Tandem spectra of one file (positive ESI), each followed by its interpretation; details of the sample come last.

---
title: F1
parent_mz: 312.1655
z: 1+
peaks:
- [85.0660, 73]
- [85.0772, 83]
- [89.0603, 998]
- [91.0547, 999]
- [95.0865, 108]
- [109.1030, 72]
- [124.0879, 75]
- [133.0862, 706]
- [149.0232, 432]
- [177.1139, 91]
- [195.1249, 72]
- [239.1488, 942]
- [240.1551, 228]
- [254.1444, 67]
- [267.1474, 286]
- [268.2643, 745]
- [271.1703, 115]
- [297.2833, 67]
Candidate ion formulas, none certain: C12H26NO8+ (52% of fragment height). If right, neutral C12H22O8, [M+NH4]+. Under C12H26NO8+: fragment formulas: 239.1488 C10H23O6+, 149.0232 C8H5O3+, 133.0862 C6H13O3+, 95.0865 C7H11+, 91.0547 C7H7+, 89.0603 C4H9O2+. tR 7.0 min.

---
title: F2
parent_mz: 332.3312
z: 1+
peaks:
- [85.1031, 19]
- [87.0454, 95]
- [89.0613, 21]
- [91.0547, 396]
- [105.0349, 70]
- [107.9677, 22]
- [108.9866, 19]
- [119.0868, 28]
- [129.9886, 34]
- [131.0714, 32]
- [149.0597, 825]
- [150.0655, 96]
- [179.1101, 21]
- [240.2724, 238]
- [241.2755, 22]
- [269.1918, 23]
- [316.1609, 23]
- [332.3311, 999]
Ion formula probably C23H42N+. This spectrum alone may not be enough to confirm it. tR 7.3 min.

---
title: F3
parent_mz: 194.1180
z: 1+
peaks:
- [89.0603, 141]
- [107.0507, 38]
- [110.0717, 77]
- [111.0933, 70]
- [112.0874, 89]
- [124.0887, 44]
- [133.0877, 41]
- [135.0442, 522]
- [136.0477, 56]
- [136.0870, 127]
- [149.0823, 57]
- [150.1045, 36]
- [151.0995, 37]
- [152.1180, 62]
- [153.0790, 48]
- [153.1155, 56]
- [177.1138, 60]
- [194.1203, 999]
Losses from the precursor: C3H9N to 135.0442. Small ions: 152.1180 C8H14N3+, 149.0823 C7H9N4+, 136.0870 C7H10N3+, 89.0603 C4H9O2+. Candidate ion formulas, none certain: C11H16NO2+ (41% of fragment height). tR 7.3 min.

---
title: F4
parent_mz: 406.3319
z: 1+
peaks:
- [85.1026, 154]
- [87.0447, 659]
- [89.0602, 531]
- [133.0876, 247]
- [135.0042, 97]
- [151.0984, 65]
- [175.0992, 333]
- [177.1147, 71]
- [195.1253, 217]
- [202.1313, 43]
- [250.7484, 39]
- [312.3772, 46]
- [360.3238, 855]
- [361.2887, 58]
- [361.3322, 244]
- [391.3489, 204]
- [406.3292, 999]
Small ions: 89.0602 C4H9O2+, 87.0447 C4H7O2+. tR 7.3 min.

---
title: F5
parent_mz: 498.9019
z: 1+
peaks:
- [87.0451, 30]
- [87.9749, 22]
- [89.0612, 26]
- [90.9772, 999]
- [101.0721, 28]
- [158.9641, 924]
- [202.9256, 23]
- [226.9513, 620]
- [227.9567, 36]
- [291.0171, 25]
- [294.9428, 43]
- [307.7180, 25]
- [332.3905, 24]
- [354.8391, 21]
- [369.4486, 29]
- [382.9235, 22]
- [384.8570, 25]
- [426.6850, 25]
Probably not a sample metabolite as such: salt cluster ion, C7H3O10F6Na6+. Confidence 0.96. tR 7.4 min.

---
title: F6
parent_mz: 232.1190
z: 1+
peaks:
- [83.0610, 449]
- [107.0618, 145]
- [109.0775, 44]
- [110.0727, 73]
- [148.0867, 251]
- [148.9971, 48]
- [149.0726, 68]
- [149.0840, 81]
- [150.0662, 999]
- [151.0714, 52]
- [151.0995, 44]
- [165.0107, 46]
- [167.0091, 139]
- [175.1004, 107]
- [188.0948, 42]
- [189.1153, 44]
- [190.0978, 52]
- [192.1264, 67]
Candidate ion formulas, none certain: C11H14N5O+ (55% of fragment height). If right, neutral C11H13N5O, [M+H]+. Under C11H14N5O+: peaks explained: 190.0978 C10H12N3O+, 150.0662 C7H8N3O+, 148.0867 C8H10N3+, 83.0610 C4H7N2+. tR 7.4 min.

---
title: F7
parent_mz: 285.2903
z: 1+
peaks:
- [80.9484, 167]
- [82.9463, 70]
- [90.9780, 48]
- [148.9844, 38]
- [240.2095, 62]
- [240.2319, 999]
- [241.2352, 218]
Losses from the precursor: C2H7N to 240.2319. Candidate ion formulas, none certain: C17H37N2O+ (26% of fragment height). tR 7.4 min.

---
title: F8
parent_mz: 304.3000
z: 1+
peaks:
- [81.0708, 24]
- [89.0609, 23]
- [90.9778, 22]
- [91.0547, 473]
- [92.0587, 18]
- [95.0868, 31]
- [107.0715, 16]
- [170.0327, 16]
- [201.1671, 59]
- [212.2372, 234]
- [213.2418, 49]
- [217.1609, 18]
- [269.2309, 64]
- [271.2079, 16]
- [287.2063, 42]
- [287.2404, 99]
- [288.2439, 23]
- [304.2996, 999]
Benzododecinium, CCCCCCCCCCCC[N+](C)(C)Cc1ccccc1 or a close isomer (C21H38N, [M]+). Class: Benzene and substituted derivatives. A better scan would help confirm this. Confidence 0.90. tR 7.4 min.
Annotated peaks: 304.2996: precursor; 212.2372: C14H30N+; 91.0547: C7H7+; 81.0708: C6H9+
Structure candidates for C21H38N [M]+, most likely first: Benzododecinium, CCCCCCCCCCCC[N+](C)(C)Cc1ccccc1 (0.90); something else (0.10)

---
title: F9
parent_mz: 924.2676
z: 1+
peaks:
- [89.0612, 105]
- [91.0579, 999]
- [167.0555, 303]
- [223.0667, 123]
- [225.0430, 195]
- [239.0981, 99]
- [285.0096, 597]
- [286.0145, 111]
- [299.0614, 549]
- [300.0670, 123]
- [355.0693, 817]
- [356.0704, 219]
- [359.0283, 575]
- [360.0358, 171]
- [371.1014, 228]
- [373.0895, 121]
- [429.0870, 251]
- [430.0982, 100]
Reads as siloxane background ion. Confidence 0.95. tR 7.5 min.

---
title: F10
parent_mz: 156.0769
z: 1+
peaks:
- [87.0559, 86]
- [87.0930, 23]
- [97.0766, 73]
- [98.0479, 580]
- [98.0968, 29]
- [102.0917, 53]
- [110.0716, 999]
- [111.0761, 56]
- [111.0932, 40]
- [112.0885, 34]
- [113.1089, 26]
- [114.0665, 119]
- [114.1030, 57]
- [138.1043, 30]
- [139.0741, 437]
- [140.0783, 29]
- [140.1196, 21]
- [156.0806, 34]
Ion C6H10N3O2+, likely [M+H]+ of C6H9N3O2; structure open. Confidence 0.80. tR 7.5 min.
Annotated peaks: 139.0741: C6H9N3O+•; 114.0665: C4H8N3O+; 110.0716: C5H8N3+; 97.0766: C5H9N2+; 87.0559: C3H7N2O+

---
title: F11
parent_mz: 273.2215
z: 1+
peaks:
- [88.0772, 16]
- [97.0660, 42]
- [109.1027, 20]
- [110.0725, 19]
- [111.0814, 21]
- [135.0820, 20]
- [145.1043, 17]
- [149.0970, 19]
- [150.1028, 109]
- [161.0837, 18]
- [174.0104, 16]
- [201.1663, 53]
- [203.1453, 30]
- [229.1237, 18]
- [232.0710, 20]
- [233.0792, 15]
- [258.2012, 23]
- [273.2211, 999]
Ion formula probably C19H29O+. A better scan would help confirm this. tR 7.5 min.

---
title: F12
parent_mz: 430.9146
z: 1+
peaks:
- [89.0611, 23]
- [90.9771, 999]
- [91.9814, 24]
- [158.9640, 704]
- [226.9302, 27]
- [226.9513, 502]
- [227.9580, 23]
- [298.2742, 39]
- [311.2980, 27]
Probably not a sample metabolite as such: salt cluster ion, C6H6O12Na7+. Confidence 0.84. tR 7.7 min.

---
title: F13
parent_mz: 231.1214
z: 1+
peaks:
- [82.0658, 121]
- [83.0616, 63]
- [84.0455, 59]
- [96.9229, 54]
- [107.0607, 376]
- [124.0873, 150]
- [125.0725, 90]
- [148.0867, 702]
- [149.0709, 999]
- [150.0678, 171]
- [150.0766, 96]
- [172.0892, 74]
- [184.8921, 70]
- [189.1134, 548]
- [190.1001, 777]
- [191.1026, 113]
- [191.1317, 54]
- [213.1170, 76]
Small ions: 148.0867 C8H10N3+, 124.0873 C6H10N3+, 107.0607 C6H7N2+, 82.0658 C5H8N+. tR 7.7 min.

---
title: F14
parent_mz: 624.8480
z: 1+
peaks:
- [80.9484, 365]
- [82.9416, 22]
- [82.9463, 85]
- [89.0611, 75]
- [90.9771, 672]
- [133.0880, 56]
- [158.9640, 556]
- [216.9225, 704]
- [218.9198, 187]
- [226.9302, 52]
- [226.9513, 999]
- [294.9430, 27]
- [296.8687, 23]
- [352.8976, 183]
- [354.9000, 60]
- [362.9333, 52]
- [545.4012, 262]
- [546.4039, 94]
Reads as inorganic or metal-containing ion. Confidence 0.80. tR 7.8 min.

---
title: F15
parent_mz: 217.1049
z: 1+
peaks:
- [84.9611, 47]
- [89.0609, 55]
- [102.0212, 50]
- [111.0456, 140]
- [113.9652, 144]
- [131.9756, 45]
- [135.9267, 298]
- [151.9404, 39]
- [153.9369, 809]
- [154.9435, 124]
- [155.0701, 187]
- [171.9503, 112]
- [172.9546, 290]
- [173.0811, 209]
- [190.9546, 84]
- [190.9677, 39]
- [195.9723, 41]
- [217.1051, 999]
Ion formula probably C9H14N4NaO+. This spectrum alone may not be enough to confirm it. Much of the strong signal is not assigned to this ion. tR 7.8 min.

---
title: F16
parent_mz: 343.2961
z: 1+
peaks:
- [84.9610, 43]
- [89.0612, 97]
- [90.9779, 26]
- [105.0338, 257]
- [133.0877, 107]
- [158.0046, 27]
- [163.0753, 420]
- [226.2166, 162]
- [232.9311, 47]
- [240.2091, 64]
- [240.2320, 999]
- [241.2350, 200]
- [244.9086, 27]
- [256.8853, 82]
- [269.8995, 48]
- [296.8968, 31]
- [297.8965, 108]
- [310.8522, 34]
Candidate ion formulas, none certain: C19H39N2O3+ (46% of fragment height). tR 7.8 min.

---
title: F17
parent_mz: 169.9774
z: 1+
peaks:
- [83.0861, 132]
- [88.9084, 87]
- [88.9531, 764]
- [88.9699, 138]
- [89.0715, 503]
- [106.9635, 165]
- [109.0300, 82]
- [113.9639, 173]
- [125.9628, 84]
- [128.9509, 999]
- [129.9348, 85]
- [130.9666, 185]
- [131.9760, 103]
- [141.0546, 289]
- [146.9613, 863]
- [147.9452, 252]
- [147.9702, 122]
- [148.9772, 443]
Reads as inorganic or metal-containing ion. Confidence 0.80. tR 7.8 min.

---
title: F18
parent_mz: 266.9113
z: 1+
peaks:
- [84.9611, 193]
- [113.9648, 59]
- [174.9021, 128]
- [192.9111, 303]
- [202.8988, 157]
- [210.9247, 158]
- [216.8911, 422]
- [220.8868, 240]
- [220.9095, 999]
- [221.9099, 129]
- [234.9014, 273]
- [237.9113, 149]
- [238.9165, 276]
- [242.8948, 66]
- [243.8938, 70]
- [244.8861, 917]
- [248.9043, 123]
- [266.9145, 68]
Reads as inorganic or metal-containing ion. Confidence 0.80. tR 7.9 min.

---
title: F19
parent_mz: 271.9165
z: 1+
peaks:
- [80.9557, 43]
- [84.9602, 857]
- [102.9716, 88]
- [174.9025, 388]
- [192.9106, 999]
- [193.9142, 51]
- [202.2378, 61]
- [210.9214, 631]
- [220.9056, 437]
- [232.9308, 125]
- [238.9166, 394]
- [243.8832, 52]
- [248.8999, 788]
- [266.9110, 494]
Reads as inorganic or metal-containing ion. Confidence 0.80. tR 8.7 min.

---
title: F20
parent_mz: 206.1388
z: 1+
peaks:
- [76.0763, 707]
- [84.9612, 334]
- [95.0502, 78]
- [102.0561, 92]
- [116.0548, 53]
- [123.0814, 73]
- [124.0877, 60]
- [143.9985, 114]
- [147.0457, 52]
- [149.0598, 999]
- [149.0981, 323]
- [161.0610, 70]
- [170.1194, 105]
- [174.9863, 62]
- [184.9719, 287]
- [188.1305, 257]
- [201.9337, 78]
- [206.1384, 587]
The ion is C9H20NO4+. Much of the strong signal is not assigned to this ion. tR 8.8 min.

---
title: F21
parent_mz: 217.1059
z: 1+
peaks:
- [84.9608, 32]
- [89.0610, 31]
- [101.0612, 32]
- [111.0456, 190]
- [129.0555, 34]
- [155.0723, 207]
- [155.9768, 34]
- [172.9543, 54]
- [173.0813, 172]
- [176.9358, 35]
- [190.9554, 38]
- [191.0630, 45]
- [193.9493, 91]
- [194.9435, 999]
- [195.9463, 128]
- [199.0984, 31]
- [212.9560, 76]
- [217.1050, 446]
Reads as inorganic or metal-containing ion. A better scan would help confirm this. Confidence 0.59. tR 8.9 min.

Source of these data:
Organism or sample type: Homo sapiens
MS platform: Q Exactive
Preparation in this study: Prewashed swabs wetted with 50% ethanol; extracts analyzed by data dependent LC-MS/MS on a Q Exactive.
Material: skin and surface swab
Extract: 50% ethanol swab
Dataset: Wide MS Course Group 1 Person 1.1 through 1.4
